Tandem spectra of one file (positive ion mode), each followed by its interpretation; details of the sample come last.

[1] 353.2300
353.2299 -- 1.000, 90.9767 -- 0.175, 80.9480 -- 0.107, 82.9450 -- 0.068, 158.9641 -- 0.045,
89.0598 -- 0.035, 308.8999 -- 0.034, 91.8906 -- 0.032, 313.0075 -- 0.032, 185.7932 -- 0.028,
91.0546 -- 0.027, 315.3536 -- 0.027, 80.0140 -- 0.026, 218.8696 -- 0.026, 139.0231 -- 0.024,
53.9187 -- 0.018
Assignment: Best ion formula, uncertain: C18H34NaO5+. A better scan would help confirm this. Elutes at 4.1 min.

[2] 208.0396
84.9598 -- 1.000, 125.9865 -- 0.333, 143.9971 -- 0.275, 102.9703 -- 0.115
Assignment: Likely calcium adduct ion: CaC7H10N3O2+. Elutes at 4.4 min.

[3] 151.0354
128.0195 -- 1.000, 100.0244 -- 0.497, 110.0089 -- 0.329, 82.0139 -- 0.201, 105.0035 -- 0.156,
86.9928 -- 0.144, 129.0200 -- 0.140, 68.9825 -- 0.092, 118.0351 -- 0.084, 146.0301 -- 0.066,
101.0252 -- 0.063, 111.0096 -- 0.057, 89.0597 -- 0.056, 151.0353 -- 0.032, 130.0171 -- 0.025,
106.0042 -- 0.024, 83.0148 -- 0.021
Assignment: Likely magnesium adduct ion: MgC5H7N2O2+. Elutes at 4.0 min.

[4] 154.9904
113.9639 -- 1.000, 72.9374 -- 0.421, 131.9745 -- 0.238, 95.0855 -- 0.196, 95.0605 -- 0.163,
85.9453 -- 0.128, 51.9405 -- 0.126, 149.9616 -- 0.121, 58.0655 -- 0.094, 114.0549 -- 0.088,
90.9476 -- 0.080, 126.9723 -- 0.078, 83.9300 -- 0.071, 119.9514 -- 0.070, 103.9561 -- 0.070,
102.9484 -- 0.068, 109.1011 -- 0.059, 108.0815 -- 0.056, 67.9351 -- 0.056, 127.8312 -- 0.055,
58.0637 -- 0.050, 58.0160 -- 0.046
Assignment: Likely iron adduct ion: FeC4H7N2O+. A better scan would help confirm this. Elutes at 4.0 min.

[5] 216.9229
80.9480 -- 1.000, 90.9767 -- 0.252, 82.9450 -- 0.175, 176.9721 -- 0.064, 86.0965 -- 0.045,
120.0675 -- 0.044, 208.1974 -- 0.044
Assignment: Likely salt cluster ion: C2O2ClF3Na3+. Elutes at 4.2 min.

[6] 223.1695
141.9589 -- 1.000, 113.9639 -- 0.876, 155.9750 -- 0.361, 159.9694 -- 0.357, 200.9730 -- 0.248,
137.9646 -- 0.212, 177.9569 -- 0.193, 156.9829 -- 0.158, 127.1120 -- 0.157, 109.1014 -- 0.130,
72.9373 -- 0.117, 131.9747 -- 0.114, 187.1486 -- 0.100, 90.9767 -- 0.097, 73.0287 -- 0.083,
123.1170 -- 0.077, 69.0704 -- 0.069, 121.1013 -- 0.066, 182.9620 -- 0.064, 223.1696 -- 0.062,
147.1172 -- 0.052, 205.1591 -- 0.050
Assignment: Best ion formula, uncertain: C14H23O2+. Much of the strong signal is not assigned to this ion. Elutes at 3.9 min.

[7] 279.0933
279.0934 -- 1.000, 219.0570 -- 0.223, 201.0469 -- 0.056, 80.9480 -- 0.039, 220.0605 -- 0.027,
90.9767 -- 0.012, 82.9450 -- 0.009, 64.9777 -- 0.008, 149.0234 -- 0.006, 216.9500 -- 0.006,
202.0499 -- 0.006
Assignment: Best ion formula, uncertain: C18H16OP+. Elutes at 4.2 min.

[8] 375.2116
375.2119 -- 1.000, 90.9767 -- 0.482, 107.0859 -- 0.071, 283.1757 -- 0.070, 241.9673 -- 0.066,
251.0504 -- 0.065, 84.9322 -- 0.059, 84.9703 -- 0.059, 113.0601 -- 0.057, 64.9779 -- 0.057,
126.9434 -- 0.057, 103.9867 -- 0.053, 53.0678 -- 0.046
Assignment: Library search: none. Formula: undetermined. Elutes at 4.1 min.

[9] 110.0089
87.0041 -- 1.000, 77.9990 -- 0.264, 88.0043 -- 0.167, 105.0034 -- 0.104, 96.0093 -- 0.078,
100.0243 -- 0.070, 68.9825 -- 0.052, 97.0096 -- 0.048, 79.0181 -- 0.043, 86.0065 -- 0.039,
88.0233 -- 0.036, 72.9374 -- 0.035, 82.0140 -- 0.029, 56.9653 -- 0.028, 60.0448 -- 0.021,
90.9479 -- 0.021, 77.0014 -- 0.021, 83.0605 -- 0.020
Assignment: Likely magnesium adduct ion: MgC3H4NO2+. Elutes at 4.2 min.

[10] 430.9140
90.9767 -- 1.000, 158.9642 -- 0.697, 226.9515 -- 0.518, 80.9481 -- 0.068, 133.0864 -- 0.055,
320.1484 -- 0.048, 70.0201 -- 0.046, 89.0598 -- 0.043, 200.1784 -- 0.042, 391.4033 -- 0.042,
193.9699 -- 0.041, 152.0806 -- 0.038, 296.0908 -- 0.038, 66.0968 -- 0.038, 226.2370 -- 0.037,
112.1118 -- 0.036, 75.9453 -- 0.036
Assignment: Likely salt cluster ion: C6H6O12Na7+. Elutes at 3.9 min.

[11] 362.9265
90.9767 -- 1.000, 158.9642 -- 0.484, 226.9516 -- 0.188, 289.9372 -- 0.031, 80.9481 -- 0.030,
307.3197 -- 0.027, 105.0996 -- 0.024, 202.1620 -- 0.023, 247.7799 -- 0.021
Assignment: Reads as inorganic or metal-containing ion. Elutes at 4.0 min.

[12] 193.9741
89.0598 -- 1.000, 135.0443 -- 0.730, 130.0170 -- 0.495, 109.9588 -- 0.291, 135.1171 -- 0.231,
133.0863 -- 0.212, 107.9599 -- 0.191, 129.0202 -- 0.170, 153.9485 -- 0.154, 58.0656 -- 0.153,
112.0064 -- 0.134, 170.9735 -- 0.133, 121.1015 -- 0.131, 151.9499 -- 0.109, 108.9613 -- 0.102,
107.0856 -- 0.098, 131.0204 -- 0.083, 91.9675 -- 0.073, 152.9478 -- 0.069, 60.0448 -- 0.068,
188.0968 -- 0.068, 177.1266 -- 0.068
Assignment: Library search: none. Formula: undetermined. Elutes at 3.9 min.

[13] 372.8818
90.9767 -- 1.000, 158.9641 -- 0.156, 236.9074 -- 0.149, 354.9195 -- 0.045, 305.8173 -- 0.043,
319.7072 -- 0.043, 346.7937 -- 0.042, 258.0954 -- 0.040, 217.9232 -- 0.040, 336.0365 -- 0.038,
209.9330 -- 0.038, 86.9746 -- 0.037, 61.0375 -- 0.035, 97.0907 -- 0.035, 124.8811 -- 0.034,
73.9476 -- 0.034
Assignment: Reads as inorganic or metal-containing ion. Elutes at 4.2 min.

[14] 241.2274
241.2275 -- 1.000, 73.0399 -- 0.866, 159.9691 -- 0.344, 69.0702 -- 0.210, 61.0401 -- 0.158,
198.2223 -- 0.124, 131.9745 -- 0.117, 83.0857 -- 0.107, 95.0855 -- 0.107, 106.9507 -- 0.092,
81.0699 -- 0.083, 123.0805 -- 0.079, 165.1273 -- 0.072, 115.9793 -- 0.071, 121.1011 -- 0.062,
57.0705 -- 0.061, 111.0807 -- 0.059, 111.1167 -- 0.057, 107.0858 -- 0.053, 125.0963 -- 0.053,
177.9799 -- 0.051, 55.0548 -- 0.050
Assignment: Best ion formula, uncertain: C14H29N2O+. Elutes at 4.3 min.
Peak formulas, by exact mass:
- 241.2275 C14H29N2O+ (precursor)
- 198.2223 C13H28N+ loss of HNCO
- 125.0963 C8H13O+
- 123.0805 C8H11O+
- 121.1011 C9H13+
- 111.1167 C8H15+
- 111.0807 C7H11O+
- 107.0858 C8H11+
- 95.0855 C7H11+
- 83.0857 C6H11+
- 81.0699 C6H9+
- 73.0399 C2H5N2O+
- 69.0702 C5H9+
- 57.0705 C4H9+
- 55.0548 C4H7+

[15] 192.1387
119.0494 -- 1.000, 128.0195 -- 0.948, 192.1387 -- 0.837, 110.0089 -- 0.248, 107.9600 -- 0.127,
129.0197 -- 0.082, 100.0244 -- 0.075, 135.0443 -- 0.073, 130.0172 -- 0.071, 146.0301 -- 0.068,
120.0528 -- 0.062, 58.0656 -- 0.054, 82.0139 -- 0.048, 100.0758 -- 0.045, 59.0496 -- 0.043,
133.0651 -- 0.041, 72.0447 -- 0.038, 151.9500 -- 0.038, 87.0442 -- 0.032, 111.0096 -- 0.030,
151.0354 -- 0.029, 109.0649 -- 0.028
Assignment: Ion formula C12H18NO+; adduct and structure open. Elutes at 4.0 min.

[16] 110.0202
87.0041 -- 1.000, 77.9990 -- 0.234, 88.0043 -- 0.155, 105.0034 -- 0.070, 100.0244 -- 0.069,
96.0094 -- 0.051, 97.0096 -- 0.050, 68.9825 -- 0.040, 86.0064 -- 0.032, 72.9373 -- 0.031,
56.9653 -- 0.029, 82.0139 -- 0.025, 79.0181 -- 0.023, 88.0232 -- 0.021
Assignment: Likely magnesium adduct ion: MgC2H4N3O+. Elutes at 4.2 min.

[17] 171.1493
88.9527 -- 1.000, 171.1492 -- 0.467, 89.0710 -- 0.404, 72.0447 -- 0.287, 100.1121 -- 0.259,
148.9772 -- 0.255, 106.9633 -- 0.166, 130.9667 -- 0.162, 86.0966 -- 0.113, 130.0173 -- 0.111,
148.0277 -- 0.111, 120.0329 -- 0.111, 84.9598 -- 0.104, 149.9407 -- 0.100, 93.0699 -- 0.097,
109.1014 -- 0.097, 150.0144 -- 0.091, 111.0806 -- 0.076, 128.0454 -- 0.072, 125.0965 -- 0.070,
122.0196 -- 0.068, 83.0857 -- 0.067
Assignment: Best ion formula, uncertain: C9H19N2O+. Much of the strong signal is not assigned to this ion. Elutes at 4.3 min.

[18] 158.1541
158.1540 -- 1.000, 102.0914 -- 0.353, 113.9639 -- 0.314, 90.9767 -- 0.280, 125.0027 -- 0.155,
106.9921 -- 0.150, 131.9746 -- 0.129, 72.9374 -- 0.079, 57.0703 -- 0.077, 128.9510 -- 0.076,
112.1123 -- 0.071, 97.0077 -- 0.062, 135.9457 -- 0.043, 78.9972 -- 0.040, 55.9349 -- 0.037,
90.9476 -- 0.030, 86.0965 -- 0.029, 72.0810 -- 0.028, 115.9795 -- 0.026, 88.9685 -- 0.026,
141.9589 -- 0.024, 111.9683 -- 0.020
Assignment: Ion C9H20NO+, likely [M+H]+ of C9H19NO; structure open. Elutes at 4.3 min.

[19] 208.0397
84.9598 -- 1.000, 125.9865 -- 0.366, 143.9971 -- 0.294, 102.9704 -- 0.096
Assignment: Likely calcium adduct ion: CaC7H10N3O2+. Elutes at 4.0 min.

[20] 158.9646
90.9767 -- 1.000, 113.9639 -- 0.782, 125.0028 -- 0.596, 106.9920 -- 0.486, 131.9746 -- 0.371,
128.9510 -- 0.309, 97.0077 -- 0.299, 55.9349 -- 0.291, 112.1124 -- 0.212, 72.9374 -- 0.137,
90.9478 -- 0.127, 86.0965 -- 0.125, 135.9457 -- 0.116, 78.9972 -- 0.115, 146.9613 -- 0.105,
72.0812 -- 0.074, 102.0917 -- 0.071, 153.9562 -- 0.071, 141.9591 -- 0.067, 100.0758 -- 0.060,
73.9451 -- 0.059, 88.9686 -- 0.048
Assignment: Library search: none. Formula: undetermined. Neutral losses: HPO3 to 78.9972. Elutes at 3.9 min.

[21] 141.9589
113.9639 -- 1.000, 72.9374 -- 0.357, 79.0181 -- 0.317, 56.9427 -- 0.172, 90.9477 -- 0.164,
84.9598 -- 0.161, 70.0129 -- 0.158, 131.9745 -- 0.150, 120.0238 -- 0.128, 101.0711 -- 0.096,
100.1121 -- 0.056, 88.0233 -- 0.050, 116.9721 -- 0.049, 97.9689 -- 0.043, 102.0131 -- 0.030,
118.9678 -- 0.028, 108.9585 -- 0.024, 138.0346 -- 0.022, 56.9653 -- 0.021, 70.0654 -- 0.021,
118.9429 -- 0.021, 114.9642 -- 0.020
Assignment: Reads as inorganic or metal-containing ion. Elutes at 4.0 min.

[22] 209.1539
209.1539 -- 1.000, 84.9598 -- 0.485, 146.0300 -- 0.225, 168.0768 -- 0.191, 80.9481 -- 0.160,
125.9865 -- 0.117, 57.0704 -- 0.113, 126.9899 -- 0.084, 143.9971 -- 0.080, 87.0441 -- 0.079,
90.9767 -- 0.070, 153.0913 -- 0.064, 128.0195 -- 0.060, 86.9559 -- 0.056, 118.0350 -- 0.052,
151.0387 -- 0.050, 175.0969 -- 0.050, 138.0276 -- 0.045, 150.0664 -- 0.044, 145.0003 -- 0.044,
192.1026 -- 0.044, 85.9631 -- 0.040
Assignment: Best ion formula, uncertain: C13H21O2+. This ion alone may not settle the call. Much of the strong signal is not assigned to this ion. Elutes at 4.3 min.

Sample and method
Mass spectrometer: Q Exactive
Run details: blank or medium control
Study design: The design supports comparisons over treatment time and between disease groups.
Project: Untargeted Metabolomics Samples UCSD
Tags: untargeted metabolomics, LCMS
MassIVE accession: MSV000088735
